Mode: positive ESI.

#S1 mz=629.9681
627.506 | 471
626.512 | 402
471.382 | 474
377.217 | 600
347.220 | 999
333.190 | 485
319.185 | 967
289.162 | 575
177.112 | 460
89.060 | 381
Fragments with one fitting formula: 89.060 C4H9O2+. Commonly read as 89.060 (polyethylene glycol unit), though other structures fit. tR 574 s.

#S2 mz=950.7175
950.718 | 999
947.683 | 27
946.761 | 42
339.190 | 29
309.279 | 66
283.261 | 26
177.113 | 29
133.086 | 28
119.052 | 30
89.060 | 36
Fragments with one fitting formula: 89.060 C4H9O2+. Commonly read as 89.060 (polyethylene glycol unit), though other structures fit. tR 560 s.

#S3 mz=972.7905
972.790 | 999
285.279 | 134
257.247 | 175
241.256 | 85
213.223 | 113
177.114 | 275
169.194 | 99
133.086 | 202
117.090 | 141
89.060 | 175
Fragments with one fitting formula: 89.060 C4H9O2+. Commonly read as 89.060 (polyethylene glycol unit), though other structures fit. tR 588 s.

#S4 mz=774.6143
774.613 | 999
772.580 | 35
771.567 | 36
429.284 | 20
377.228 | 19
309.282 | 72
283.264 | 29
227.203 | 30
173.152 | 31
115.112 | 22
Fragments with one fitting formula: 115.112 C7H15O+. tR 572 s.

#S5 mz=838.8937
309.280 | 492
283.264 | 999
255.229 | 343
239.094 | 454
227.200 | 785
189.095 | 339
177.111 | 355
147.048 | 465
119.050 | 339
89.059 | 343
Fragments with one fitting formula: 89.059 C4H9O2+. Commonly read as 89.059 (polyethylene glycol unit), though other structures fit. tR 568 s.

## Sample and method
Organism: Homo sapiens
Mass spectrometer: maXis
Study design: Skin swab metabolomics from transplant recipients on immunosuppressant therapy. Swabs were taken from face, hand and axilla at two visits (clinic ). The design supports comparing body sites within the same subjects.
Extract: methanol 100%
Material: hand skin swab
Method: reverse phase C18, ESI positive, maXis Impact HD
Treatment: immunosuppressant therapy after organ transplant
Time: clinic visit
Clinical group: transplant recipients, chronic illness
Side: Right
Data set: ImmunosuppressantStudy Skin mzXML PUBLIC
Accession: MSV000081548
